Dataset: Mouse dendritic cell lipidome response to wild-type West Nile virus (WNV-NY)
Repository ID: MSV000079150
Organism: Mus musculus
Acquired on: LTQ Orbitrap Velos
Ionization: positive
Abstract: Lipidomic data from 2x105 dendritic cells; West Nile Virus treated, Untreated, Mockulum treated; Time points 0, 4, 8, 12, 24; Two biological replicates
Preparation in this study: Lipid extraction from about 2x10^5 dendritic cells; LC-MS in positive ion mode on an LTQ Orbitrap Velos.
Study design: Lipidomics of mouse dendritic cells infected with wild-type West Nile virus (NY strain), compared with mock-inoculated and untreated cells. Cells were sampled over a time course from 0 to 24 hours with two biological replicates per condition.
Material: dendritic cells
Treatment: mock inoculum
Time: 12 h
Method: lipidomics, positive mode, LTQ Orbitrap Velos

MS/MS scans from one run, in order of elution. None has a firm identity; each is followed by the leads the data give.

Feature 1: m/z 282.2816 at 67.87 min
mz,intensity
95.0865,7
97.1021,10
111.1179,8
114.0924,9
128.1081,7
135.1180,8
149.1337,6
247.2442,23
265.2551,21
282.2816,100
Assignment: Tentatively the lipid FA 18:1 amide (C18H35NO, [M+H]+). (p = 0.53).
Annotated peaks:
m/z 95.0865 C7H11+
m/z 97.1021 C7H13+
m/z 111.1179 C8H15+
m/z 114.0924 C6H12NO+
m/z 128.1081 C7H14NO+
m/z 135.1180 C10H15+
m/z 149.1337 C11H17+
m/z 247.2442 C18H31+ loss of H2O + NH3
m/z 265.2551 C18H33O+ loss of NH3
m/z 282.2816 C18H36NO+ precursor

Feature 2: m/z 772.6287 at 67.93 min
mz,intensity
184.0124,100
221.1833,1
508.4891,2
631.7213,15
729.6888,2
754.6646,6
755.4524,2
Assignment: Tentative composition C44H87NO7P+.

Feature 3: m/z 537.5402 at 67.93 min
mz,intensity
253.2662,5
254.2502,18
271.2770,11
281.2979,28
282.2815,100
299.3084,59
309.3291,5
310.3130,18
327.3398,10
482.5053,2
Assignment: Ion C34H69N2O2+, likely [M+H]+ of C34H68N2O2; structure open. Likely class: Fatty Acyls. (p = 0.99).
Possible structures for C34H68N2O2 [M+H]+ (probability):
0.30 N-[2-(hexadecanoylamino)ethyl]hexadecanamide, CCCCCCCCCCCCCCCC(=O)NCCNC(=O)CCCCCCCCCCCCCCC
0.04 CCCCCCCCCCCCCCCCCC(=O)NCCNC(=O)CCCCCCCCCCCCC (in silico)
0.66 something else
Annotated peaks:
m/z 253.2662 C16H33N2+
m/z 254.2502 C16H32NO+
m/z 271.2770 C16H35N2O+
m/z 281.2979 C18H37N2+
m/z 282.2815 C18H36NO+
m/z 299.3084 C18H39N2O+
m/z 309.3291 C20H41N2+
m/z 310.3130 C20H40NO+
m/z 327.3398 C20H43N2O+

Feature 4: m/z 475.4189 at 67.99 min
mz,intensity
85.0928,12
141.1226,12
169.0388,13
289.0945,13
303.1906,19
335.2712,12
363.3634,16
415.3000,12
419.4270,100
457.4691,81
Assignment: Tentative composition C31H55O3+.

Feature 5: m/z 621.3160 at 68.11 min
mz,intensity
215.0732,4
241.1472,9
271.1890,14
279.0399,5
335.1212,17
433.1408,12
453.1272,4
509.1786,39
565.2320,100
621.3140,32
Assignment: Composition C33H51O7P2+; not identified further. This scan alone may not settle the call. Much of the strong signal is not assigned to this ion.

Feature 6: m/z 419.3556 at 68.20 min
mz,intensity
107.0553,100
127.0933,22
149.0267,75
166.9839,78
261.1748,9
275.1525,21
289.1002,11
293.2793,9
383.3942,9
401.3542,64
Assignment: Composition C27H47O3+; not identified further. This scan alone may not settle the call. Much of the strong signal is not assigned to this ion.

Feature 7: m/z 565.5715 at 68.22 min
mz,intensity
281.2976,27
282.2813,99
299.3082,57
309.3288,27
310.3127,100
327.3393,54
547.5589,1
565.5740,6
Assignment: [M+H]+ of C36H72N2O2; probably N-[2-(hexadecanoylamino)ethyl]octadecanamide, CCCCCCCCCCCCCCCCCC(=O)NCCNC(=O)CCCCCCCCCCCCCCC or a near isomer. (p = 0.73).
Possible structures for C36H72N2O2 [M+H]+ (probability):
0.73 N-[2-(hexadecanoylamino)ethyl]octadecanamide, CCCCCCCCCCCCCCCCCC(=O)NCCNC(=O)CCCCCCCCCCCCCCC
0.27 something else
Annotated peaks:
m/z 281.2976 C18H37N2+
m/z 282.2813 C18H36NO+
m/z 299.3082 C18H39N2O+
m/z 309.3288 C20H41N2+
m/z 310.3127 C20H40NO+
m/z 327.3393 C20H43N2O+
m/z 565.5740 C36H73N2O2+ precursor

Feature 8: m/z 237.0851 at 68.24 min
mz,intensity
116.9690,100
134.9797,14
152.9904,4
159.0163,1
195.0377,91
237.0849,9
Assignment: Likely calcium adduct ion: CaC8H21O3S+. (p = 0.93)

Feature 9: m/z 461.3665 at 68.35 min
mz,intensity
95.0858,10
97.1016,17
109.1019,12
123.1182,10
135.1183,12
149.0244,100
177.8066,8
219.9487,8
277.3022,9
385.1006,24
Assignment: Ion C29H49O4+, likely [M+H]+ of C29H48O4; structure open. (p = 0.78).
Possible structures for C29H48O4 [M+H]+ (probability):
0.24 1-O-decyl 2-O-undecyl benzene-1,2-dicarboxylate, CCCCCCCCCCCOC(=O)c1ccccc1C(=O)OCCCCCCCCCC
0.09 1-O-decyl 2-O-(9-methyldecyl) benzene-1,2-dicarboxylate, CCCCCCCCCCOC(=O)c1ccccc1C(=O)OCCCCCCCCC(C)C
0.07 2-O-(8-methylnonyl) 1-O-undecyl benzene-1,2-dicarboxylate, CCCCCCCCCCCOC(=O)c1ccccc1C(=O)OCCCCCCCC(C)C
0.60 something else
Annotated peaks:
m/z 95.0858 C7H11+
m/z 97.1016 C7H13+
m/z 109.1019 C8H13+
m/z 123.1182 C9H15+
m/z 135.1183 C10H15+
m/z 149.0244 C8H5O3+

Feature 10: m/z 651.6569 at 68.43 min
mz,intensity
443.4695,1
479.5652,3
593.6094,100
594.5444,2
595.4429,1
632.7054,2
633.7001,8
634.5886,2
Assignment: Reads as inorganic or metal-containing ion. (p = 0.65)

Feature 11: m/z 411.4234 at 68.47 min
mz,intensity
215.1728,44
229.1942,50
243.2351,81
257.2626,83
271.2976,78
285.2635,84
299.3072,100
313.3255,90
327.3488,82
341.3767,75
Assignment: Tentative composition C27H55O2+. This scan alone may not settle the call. Much of the strong signal is not assigned to this ion.

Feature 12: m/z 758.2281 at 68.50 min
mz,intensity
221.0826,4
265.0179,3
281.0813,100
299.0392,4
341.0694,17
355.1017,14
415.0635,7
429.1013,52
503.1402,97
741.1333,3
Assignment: Reads as siloxane background ion. This scan alone may not settle the call. (p = 0.93)

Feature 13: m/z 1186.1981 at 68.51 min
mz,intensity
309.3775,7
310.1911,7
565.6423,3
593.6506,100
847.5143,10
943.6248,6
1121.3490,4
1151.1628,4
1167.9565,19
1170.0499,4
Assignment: Composition C76H153N4O4+; not identified further. Another ion of the same compound would help confirm this. Much of the strong signal is not assigned to this ion.

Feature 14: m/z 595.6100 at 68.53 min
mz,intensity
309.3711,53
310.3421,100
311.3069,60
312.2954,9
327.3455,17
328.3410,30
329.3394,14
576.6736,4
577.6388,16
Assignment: Composition C38H77N2O2+; not identified further. The selected precursor is its M+2 isotope peak.

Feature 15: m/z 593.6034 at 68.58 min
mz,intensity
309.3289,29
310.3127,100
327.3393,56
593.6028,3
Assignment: [M+H]+ of C38H76N2O2; probably CCCCCCCCCCCCCCCCCC(=O)NCCNC(=O)CCCCCCCCCCCCCCCCC or a near isomer. (p = 0.75).
Possible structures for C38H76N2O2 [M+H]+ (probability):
0.75 CCCCCCCCCCCCCCCCCC(=O)NCCNC(=O)CCCCCCCCCCCCCCCCC
0.25 something else
Annotated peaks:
m/z 309.3289 C20H41N2+
m/z 310.3127 C20H40NO+
m/z 327.3393 C20H43N2O+
m/z 593.6028 C38H77N2O2+ precursor

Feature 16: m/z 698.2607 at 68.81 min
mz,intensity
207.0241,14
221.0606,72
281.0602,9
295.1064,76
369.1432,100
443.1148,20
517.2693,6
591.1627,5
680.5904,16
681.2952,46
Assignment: Reads as siloxane background ion. This scan alone may not settle the call. (p = 0.93)

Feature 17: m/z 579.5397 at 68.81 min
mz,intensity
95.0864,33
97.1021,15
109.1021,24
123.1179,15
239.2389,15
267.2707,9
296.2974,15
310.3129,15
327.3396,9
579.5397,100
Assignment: Tentative composition C37H71O4+.
Annotated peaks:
m/z 95.0864 C7H11+
m/z 97.1021 C7H13+
m/z 109.1021 C8H13+
m/z 123.1179 C9H15+
m/z 239.2389 C16H31O+
m/z 267.2707 C18H35O+
m/z 579.5397 C37H71O4+ precursor

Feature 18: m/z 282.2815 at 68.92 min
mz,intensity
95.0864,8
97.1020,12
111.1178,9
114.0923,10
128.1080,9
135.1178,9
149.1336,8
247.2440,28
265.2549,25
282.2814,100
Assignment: Tentatively the lipid FA 18:1 amide (C18H35NO, [M+H]+). (p = 0.53).
Annotated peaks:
m/z 95.0864 C7H11+
m/z 97.1020 C7H13+
m/z 111.1178 C8H15+
m/z 114.0923 C6H12NO+
m/z 128.1080 C7H14NO+
m/z 135.1178 C10H15+
m/z 149.1336 C11H17+
m/z 247.2440 C18H31+ loss of H2O + NH3
m/z 265.2549 C18H33O+ loss of NH3
m/z 282.2814 C18H36NO+ precursor

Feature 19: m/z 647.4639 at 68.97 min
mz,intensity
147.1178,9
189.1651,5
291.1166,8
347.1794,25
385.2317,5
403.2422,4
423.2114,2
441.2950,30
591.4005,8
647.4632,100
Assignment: [M+H]+ of C42H63O3P; a weak lead is Irgafos 168, CC(C)(C)c1ccc(OP(Oc2ccc(C(C)(C)C)cc2C(C)(C)C)Oc2ccc(C(C)(C)C)cc2C(C)(C)C)c(C(C)(C)C)c1 or something close to it. (p = 0.61).
Possible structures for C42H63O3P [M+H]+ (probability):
0.32 Irgafos 168, CC(C)(C)c1ccc(OP(Oc2ccc(C(C)(C)C)cc2C(C)(C)C)Oc2ccc(C(C)(C)C)cc2C(C)(C)C)c(C(C)(C)C)c1
0.04 tris(3,5-ditert-butylphenyl) phosphite, CC(C)(C)c1cc(OP(Oc2cc(C(C)(C)C)cc(C(C)(C)C)c2)Oc2cc(C(C)(C)C)cc(C(C)(C)C)c2)cc(C(C)(C)C)c1
0.64 something else
Annotated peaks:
m/z 147.1178 C11H15+
m/z 189.1651 C14H21+
m/z 291.1166 C16H20O3P+
m/z 347.1794 C20H28O3P+
m/z 403.2422 C24H36O3P+
m/z 423.2114 C26H32O3P+
m/z 591.4005 C38H56O3P+ loss of C4H8
m/z 647.4632 C42H64O3P+ precursor

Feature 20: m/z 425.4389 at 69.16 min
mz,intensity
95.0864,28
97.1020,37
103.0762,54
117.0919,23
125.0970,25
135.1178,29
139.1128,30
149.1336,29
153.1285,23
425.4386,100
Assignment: [M+H]+ of C28H56O2; a weak lead is methyl heptacosanoate, CCCCCCCCCCCCCCCCCCCCCCCCCCC(=O)OC or something close to it. (p = 0.50).
Possible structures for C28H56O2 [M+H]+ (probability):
0.21 methyl heptacosanoate, CCCCCCCCCCCCCCCCCCCCCCCCCCC(=O)OC
0.04 ethyl hexacosanoate, CCCCCCCCCCCCCCCCCCCCCCCCCC(=O)OCC
0.03 octacosanoate, CCCCCCCCCCCCCCCCCCCCCCCCCCCC(=O)O
0.72 something else
Annotated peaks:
m/z 95.0864 C7H11+
m/z 97.1020 C7H13+
m/z 103.0762 C5H11O2+
m/z 117.0919 C6H13O2+
m/z 125.0970 C8H13O+
m/z 135.1178 C10H15+
m/z 139.1128 C9H15O+
m/z 149.1336 C11H17+
m/z 153.1285 C10H17O+
m/z 425.4386 C28H57O2+ precursor

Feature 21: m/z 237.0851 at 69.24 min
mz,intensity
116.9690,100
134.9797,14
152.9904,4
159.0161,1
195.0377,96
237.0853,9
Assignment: Likely calcium adduct ion: CaC8H21O3S+. (p = 0.93)

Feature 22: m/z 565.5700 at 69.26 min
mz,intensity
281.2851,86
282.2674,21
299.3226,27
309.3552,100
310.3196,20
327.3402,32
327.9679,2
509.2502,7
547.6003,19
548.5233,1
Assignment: [M+H]+ of C36H72N2O2; a weak lead is N-[2-(hexadecanoylamino)ethyl]octadecanamide, CCCCCCCCCCCCCCCCCC(=O)NCCNC(=O)CCCCCCCCCCCCCCC or something close to it. This scan alone may not settle the call. (p = 0.69).
Possible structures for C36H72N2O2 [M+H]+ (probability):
0.69 N-[2-(hexadecanoylamino)ethyl]octadecanamide, CCCCCCCCCCCCCCCCCC(=O)NCCNC(=O)CCCCCCCCCCCCCCC
0.31 something else
Annotated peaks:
m/z 281.2851 C19H37O+
m/z 309.3552 C22H45+
m/z 327.3402 C20H43N2O+

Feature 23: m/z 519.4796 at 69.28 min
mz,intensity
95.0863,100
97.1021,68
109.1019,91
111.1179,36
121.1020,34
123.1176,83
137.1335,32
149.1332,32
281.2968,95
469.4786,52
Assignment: Fragments with one fitting formula: 149.1332 C11H17+, 137.1335 C10H17+, 123.1176 C9H15+, 121.1020 C9H13+, 111.1179 C8H15+, 109.1019 C8H13+, 97.1021 C7H13+, 95.0863 C7H11+. Formula: undetermined. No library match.

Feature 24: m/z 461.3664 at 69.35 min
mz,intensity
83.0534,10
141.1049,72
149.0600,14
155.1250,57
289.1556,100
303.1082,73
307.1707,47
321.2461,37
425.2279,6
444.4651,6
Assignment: Tentative composition C29H49O4+. Much of the strong signal is not assigned to this ion.

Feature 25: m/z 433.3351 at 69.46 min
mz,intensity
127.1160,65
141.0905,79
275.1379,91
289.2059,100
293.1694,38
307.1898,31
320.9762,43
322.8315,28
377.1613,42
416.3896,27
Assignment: Tentative composition C27H45O4+. Much of the strong signal is not assigned to this ion.

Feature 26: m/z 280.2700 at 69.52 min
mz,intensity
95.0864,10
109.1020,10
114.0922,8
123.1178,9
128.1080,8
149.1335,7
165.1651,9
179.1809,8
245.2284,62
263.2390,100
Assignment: Formula: undetermined. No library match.

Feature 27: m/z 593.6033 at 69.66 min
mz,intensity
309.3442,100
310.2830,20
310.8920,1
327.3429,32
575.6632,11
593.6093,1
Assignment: Composition C38H77N2O2+; not identified further. This scan alone may not settle the call. Much of the strong signal is not assigned to this ion.

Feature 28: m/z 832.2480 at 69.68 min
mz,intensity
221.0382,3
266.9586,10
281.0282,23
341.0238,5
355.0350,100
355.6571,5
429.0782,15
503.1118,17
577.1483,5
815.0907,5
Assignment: Reads as siloxane background ion. This scan alone may not settle the call. (p = 0.93)

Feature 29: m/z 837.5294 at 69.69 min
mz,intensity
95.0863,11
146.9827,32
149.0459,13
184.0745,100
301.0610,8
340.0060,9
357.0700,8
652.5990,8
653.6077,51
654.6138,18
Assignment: Fragments with one fitting formula: 149.0459 C5H9O5+, 95.0863 C7H11+. Formula: undetermined. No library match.

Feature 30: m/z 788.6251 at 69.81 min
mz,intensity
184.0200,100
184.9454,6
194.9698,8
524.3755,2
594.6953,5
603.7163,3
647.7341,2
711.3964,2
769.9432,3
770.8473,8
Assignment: Tentative composition C44H87NO8P+. This scan alone may not settle the call.

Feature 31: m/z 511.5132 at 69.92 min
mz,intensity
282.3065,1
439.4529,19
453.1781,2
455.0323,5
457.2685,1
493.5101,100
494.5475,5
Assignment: Tentative composition C33H67O3+.

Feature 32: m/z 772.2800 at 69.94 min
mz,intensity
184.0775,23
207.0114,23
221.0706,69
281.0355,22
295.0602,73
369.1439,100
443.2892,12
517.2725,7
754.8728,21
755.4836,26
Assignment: Reads as siloxane background ion. This scan alone may not settle the call. (p = 0.93)

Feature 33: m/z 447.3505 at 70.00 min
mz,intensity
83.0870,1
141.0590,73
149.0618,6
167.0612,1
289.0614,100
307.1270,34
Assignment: Tentative composition C28H47O4+. Much of the strong signal is not assigned to this ion.

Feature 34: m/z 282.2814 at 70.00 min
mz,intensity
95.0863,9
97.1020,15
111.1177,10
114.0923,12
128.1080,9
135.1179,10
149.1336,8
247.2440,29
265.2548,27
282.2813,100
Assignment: Tentatively the lipid FA 18:1 amide (C18H35NO, [M+H]+). (p = 0.53).
Annotated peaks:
m/z 95.0863 C7H11+
m/z 97.1020 C7H13+
m/z 111.1177 C8H15+
m/z 114.0923 C6H12NO+
m/z 128.1080 C7H14NO+
m/z 135.1179 C10H15+
m/z 149.1336 C11H17+
m/z 247.2440 C18H31+ loss of H2O + NH3
m/z 265.2548 C18H33O+ loss of NH3
m/z 282.2813 C18H36NO+ precursor
